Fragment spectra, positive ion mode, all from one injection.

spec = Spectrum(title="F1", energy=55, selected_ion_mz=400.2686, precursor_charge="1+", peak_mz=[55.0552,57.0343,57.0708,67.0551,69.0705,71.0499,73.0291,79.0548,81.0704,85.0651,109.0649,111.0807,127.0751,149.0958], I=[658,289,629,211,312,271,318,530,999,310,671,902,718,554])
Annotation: C21H38NO6+; most likely C21H34O6 as [M+NH4]+. No structure assigned. It comes off at 7.0 min.
Assigned peaks: 149.0958: C10H13O+ | 127.0751: C7H11O2+ | 111.0807: C7H11O+ | 109.0649: C7H9O+ | 85.0651: C5H9O+ | 81.0704: C6H9+ | 79.0548: C6H7+ | 73.0291: C3H5O2+ | 71.0499: C4H7O+ | 69.0705: C5H9+ | 67.0551: C5H7+ | 57.0708: C4H9+ | 57.0343: C3H5O+ | 55.0552: C4H7+

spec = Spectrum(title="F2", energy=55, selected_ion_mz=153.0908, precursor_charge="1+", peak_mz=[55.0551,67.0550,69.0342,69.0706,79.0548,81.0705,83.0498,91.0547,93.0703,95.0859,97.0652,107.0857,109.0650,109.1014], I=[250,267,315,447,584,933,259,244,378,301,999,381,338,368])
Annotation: C9H13O2+; most likely C9H12O2 as [M+H]+. No structure assigned. It comes off at 7.0 min.
Assigned peaks: 109.1014: C8H13+ (loss of CO2) | 109.0650: C7H9O+ (loss of C2H4O) | 107.0857: C8H11+ (loss of CH2O2) | 97.0652: C6H9O+ (loss of C3H4O) | 95.0859: C7H11+ (loss of C2H2O2) | 93.0703: C7H9+ (loss of C2H4O2) | 91.0547: C7H7+ (loss of C2H6O2) | 83.0498: C5H7O+ (loss of C4H6O) | 81.0705: C6H9+ (loss of C3H4O2) | 79.0548: C6H7+ (loss of C3H6O2) | 69.0706: C5H9+ (loss of C4H4O2) | 69.0342: C4H5O+ (loss of C5H8O) | 67.0550: C5H7+ (loss of C4H6O2) | 55.0551: C4H7+ (loss of C5H6O2)

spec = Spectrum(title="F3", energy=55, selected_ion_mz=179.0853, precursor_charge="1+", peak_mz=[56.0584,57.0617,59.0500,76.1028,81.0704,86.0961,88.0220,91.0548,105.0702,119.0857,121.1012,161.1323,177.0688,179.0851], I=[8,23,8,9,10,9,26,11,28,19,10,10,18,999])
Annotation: Mass differences fit C3H9NO2 to 88.0220. Small ions: 105.0702 C8H9+, 86.0961 C5H12N+. It comes off at 7.0 min.

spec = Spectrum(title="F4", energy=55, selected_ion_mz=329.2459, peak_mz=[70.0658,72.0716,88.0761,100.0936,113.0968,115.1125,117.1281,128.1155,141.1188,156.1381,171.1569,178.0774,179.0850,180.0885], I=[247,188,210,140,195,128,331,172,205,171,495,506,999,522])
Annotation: Small ions: 88.0761 C4H10NO+. It comes off at 7.1 min.

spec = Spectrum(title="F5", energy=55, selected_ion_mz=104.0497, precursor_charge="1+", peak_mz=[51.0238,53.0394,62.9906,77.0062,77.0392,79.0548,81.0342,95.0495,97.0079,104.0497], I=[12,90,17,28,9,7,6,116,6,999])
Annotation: Ion formula C7H6N+; adduct and structure open. It comes off at 7.1 min.

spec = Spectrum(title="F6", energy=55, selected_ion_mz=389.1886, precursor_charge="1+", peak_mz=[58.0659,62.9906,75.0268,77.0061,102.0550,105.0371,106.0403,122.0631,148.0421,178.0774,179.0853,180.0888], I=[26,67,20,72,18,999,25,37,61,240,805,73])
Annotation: Tentative formulas, best first: C21H29N2O3S+ (score 0.59, explains 69%). Top candidate: [M+H]+ of C21H28N2O3S. Assuming C21H29N2O3S+: fragment formulas: 148.0421 C5H10NO2S+, 105.0371 C4H9OS+, 77.0061 C2H5OS+, 62.9906 CH3OS+. It comes off at 7.1 min.

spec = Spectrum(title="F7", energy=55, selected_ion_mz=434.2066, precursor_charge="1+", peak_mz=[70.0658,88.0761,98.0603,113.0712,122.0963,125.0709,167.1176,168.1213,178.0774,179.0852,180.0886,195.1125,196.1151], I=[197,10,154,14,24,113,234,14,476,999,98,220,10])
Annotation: C25H28N3O4+; most likely C25H27N3O4 as [M+H]+. No structure assigned. Class: Fluorenes. It comes off at 7.1 min.
Assigned peaks: 195.1125: C10H15N2O2+ | 179.0852: C14H11+ | 178.0774: C14H10+• | 167.1176: C9H15N2O+ | 125.0709: C6H9N2O+ | 98.0603: C5H8NO+ | 70.0658: C4H8N+
Ranked candidates for C25H27N3O4 [M+H]+: O=C(NCCCC1NC(=O)C2CCCN2C1=O)OCC1c2ccccc2-c2ccccc21 (in silico), p=0.20 | none of these, p=0.80

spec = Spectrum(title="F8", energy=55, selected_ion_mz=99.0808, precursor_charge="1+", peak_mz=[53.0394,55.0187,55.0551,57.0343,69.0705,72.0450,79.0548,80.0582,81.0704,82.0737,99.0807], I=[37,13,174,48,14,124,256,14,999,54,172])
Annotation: C6H11O+; most likely C6H10O as [M+H]+. No structure assigned. It comes off at 7.2 min.
Assigned peaks: 99.0807: precursor | 81.0704: C6H9+ (loss of H2O) | 57.0343: C3H5O+ (loss of C3H6) | 55.0551: C4H7+ (loss of C2H4O)
Ranked candidates for C6H10O [M+H]+: Cyclohexanone, O=C1CCCCC1, p=0.25 | 3-methylcyclopentanone, CC1CCC(=O)C1, p=0.08 | 4-hexen-3-one, CC=CC(=O)CC, p=0.07 | none of these, p=0.60

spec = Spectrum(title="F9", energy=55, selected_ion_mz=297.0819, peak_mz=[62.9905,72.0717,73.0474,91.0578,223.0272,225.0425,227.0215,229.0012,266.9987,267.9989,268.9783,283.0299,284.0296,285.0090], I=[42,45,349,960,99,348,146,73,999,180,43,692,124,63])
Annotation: Likely siloxane background ion. It comes off at 7.2 min.

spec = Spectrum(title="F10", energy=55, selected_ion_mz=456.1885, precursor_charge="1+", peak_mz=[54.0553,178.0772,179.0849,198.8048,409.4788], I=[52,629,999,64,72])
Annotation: C25H27N3NaO4+; most likely C25H27N3O4 as [M+Na]+. No structure assigned. Class: Fluorenes. This ion alone may not settle the call. It comes off at 7.2 min.
Assigned peaks: 179.0849: C14H11+ | 178.0772: C14H10+•

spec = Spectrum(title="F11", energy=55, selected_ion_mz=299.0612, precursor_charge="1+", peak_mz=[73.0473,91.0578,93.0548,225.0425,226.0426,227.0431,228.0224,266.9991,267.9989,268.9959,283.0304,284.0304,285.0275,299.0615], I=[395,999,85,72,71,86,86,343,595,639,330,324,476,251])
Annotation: Small ions: 93.0548 C3H9O3+. It comes off at 7.2 min.

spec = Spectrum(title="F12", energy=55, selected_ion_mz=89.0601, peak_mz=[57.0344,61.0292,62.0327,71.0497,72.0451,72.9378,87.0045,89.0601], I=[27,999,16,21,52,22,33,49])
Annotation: C4H9O2+; most likely C4H8O2 as [M+H]+. No structure assigned. It comes off at 7.2 min.
Assigned peaks: 89.0601: precursor | 61.0292: C2H5O2+ (loss of C2H4)
Ranked candidates for C4H8O2 [M+H]+: Ethyl acetate, CCOC(C)=O, p=0.24 | 2-methyloxetan-2-ol, CC1(O)CCO1, p=0.05 | 2-methoxy-3-methyloxirane, COC1OC1C, p=0.04 | none of these, p=0.67

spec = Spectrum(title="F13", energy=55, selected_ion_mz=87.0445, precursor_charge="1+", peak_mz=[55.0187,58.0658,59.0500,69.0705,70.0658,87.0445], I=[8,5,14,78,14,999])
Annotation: Mass differences fit CO to 59.0500, CH4O to 55.0187. It comes off at 7.2 min.

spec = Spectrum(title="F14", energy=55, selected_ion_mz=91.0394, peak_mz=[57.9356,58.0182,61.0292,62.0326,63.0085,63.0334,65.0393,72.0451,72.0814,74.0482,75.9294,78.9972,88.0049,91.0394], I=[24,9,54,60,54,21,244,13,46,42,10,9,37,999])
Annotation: Mass differences fit C2H4 to 63.0085, CH2O to 61.0292. It comes off at 7.3 min.

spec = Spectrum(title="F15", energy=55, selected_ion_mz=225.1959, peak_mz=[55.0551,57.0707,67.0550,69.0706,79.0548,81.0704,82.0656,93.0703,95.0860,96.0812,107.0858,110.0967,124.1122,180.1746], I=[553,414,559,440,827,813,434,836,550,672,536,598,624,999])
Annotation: Tentative composition C13H25N2O+. This spectrum alone may not be enough to confirm it. It comes off at 7.3 min.
Assigned peaks: 180.1746: C12H22N+ (loss of CH3NO) | 124.1122: C8H14N+ | 110.0967: C7H12N+ | 107.0858: C8H11+ | 96.0812: C6H10N+ | 95.0860: C7H11+ | 93.0703: C7H9+ | 82.0656: C5H8N+ | 81.0704: C6H9+ | 79.0548: C6H7+ | 69.0706: C5H9+ | 67.0550: C5H7+ | 57.0707: C4H9+ | 55.0551: C4H7+

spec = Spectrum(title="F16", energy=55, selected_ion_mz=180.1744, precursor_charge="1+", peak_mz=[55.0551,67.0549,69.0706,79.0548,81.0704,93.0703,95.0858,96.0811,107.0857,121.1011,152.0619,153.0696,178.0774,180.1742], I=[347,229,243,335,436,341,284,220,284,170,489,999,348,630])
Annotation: C12H22N+; most likely C12H21N as [M+H]+. No structure assigned. It comes off at 7.3 min.
Assigned peaks: 180.1742: precursor | 121.1011: C9H13+ (loss of C3H9N) | 107.0857: C8H11+ (loss of C4H11N) | 96.0811: C6H10N+ (loss of C6H12) | 95.0858: C7H11+ (loss of C5H11N) | 93.0703: C7H9+ (loss of C5H13N) | 81.0704: C6H9+ (loss of C6H13N) | 79.0548: C6H7+ | 69.0706: C5H9+ | 67.0549: C5H7+ | 55.0551: C4H7+

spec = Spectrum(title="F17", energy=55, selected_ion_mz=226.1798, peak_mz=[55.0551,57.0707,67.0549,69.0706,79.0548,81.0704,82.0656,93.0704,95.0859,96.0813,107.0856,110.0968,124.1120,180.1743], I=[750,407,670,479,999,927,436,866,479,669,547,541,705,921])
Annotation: C13H24NO2+; most likely C13H23NO2 as [M+H]+. No structure assigned. The spectrum may be mixed. It comes off at 7.4 min.
Assigned peaks: 180.1743: C12H22N+ (loss of CH2O2) | 124.1120: C8H14N+ | 110.0968: C7H12N+ | 107.0856: C8H11+ | 96.0813: C6H10N+ | 95.0859: C7H11+ | 93.0704: C7H9+ | 82.0656: C5H8N+ | 81.0704: C6H9+ | 79.0548: C6H7+ | 69.0706: C5H9+ | 67.0549: C5H7+ | 57.0707: C4H9+ | 55.0551: C4H7+

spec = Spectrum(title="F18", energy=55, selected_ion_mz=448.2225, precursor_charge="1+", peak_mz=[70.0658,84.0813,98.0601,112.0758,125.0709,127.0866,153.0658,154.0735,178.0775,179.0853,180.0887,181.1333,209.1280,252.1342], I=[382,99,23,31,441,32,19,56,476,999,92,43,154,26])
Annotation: C26H30N3O4+; most likely C26H29N3O4 as [M+H]+. No structure assigned. It comes off at 7.4 min.
Assigned peaks: 209.1280: C11H17N2O2+ | 181.1333: C10H17N2O+ | 179.0853: C14H11+ | 178.0775: C14H10+• | 125.0709: C6H9N2O+ | 84.0813: C5H10N+ | 70.0658: C4H8N+
Ranked candidates for C26H29N3O4 [M+H]+: O=C(NCCCCC1NC(=O)C2CCCN2C1=O)OCC1c2ccccc2-c2ccccc21 (in silico), p=0.16 | none of these, p=0.84

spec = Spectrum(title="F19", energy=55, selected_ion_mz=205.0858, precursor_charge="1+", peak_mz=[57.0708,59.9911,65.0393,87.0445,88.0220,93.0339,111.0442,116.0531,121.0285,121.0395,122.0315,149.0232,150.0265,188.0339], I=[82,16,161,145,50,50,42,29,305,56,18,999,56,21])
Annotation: [M+H-H2O]+ of C12H14O4; probably Monobutyl phthalate, CCCCOC(=O)c1ccccc1C(=O)O or a near isomer. Class: Benzene and substituted derivatives. It comes off at 7.4 min.
Assigned peaks: 149.0232: C8H5O3+ (loss of C4H8) | 121.0285: C7H5O2+ (loss of C5H8O) | 111.0442: C6H7O2+ (loss of C6H6O) | 93.0339: C6H5O+ | 87.0445: C4H7O2+ | 65.0393: C5H5+ | 57.0708: C4H9+
Ranked candidates for C12H14O4 [M+H-H2O]+: Monobutyl phthalate, CCCCOC(=O)c1ccccc1C(=O)O, p=0.35 | none of these, p=0.65

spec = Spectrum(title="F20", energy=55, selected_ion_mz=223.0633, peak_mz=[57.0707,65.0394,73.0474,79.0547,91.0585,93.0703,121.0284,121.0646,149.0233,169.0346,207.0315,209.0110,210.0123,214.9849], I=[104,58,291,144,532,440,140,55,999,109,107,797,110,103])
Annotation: Small ions: 121.0646 C8H9O+, 93.0703 C7H9+, 79.0547 C6H7+. It comes off at 7.4 min.

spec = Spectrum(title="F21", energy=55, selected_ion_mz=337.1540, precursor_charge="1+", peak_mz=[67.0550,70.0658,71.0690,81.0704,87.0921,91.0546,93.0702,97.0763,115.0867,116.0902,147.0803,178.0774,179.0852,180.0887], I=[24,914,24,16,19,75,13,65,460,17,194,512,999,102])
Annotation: C20H21N2O3+; most likely C20H20N2O3 as [M+H]+. No structure assigned. Class: Fluorenes. It comes off at 7.5 min.
Assigned peaks: 179.0852: C14H11+ | 178.0774: C14H10+• | 147.0803: C10H11O+ | 115.0867: C5H11N2O+ | 97.0763: C5H9N2+ | 91.0546: C7H7+ | 70.0658: C4H8N+
Ranked candidates: O=C(NC1CCCNC1=O)OCC1c2ccccc2-c2ccccc21 as [M+H]+ (in silico), p=0.16 | NCCCC(NC(=O)OCC1c2ccccc2-c2ccccc21)C(=O)O as [M+H-H2O]+, p=0.12 | none of these, p=0.72

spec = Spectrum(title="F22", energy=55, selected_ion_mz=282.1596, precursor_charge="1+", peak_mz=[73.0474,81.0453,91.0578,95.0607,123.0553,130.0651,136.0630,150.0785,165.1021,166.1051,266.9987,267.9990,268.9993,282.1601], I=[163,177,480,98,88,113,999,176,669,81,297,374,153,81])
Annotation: Small ions: 130.0651 C9H8N+, 123.0553 C6H7N2O+, 95.0607 C5H7N2+, 81.0453 C4H5N2+. It comes off at 7.5 min.

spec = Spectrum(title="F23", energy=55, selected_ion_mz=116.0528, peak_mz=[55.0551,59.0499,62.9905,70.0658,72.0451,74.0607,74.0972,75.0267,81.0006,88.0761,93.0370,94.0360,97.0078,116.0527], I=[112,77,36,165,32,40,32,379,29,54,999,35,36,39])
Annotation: Reads as aluminium adduct ion (AlC3H9N2O+). It comes off at 7.5 min.

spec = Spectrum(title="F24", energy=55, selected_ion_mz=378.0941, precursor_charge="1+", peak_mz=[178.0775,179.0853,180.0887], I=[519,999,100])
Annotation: C19H17NNaO6+; most likely C19H17NO6 as [M+Na]+. No structure assigned. This ion alone may not settle the call. It comes off at 7.6 min.
Assigned peaks: 179.0853: C14H11+ | 178.0775: C14H10+•

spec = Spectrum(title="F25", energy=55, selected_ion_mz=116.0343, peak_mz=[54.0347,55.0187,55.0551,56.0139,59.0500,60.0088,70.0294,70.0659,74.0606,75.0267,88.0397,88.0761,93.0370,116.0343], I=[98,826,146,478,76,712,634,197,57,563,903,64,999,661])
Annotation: C4H6NO3+; most likely C4H5NO3 as [M+H]+. No structure assigned. It comes off at 7.6 min.
Assigned peaks: 116.0343: precursor | 88.0397: C3H6NO2+ (loss of CO) | 70.0294: C3H4NO+ (loss of CH2O2) | 60.0088: CH2NO2+ (loss of C3H4O) | 56.0139: C2H2NO+ (loss of C2H4O2) | 55.0187: C3H3O+ (loss of CH3NO2) | 54.0347: C3H4N+ (loss of CH2O3)
Ranked candidates for C4H5NO3 [M+H]+: N-Hydroxysuccinimide, O=C1CCC(=O)N1O, p=0.16 | 5-hydroxyiminooxolan-2-one, O=C1CCC(=NO)O1, p=0.03 | none of these, p=0.81

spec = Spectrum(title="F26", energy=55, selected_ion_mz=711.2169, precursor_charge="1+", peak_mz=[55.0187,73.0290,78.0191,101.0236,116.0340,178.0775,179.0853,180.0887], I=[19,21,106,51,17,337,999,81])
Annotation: C38H35N2O12+; most likely C19H17NO6 as [2M+H]+. No structure assigned. Class: Fluorenes. This ion alone may not settle the call. It comes off at 7.7 min.
Assigned peaks: 179.0853: C14H11+ | 178.0775: C14H10+• | 101.0236: C4H5O3+ | 78.0191: CH4NO3+

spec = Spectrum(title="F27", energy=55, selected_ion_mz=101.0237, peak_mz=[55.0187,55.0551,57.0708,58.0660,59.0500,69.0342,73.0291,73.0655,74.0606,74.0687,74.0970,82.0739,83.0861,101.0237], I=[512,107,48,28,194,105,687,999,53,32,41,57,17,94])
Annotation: Mass differences fit CO to 73.0291, CH2O2 to 55.0187. The spectrum may be mixed. It comes off at 7.7 min.

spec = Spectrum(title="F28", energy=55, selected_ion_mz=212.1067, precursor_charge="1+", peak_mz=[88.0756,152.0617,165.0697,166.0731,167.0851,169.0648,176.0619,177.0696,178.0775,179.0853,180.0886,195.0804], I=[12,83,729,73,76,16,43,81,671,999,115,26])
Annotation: Ion formula C14H14NO+; adduct and structure open. It comes off at 7.7 min.
Assigned peaks: 178.0775: C14H10+• | 177.0696: C14H9+ (loss of H2O + NH3) | 167.0851: C13H11+ (loss of CH3NO) | 165.0697: C13H9+ (loss of CH5NO)

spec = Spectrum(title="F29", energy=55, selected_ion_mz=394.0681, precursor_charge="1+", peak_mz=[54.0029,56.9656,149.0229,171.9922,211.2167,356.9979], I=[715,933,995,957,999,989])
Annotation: Tentative composition C19H17KNO6+. This ion alone may not settle the call. Much of the strong signal is not assigned to this ion. It comes off at 7.7 min.

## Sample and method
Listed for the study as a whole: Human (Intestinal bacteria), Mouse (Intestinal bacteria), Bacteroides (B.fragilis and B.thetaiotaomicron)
Acquired on: Thermo Q-Exactive HF
Preparation in this study: Microbial cells quenched; polyamines Fmoc-derivatized and run on C18 LC-HRMS (positive); polar extracts (MTBE/water) run on ZIC-pHILIC, Q-Exactive HF, 24 h 13C-inulin incubation.
Study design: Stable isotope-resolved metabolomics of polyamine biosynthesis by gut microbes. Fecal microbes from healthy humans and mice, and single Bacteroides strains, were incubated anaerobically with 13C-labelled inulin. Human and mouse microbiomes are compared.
Time: 24 h
Material: culture medium supernatant
Treatment: 13C-labelled inulin tracer
Method: Fmoc-derivatization-LC-HRMS
Study: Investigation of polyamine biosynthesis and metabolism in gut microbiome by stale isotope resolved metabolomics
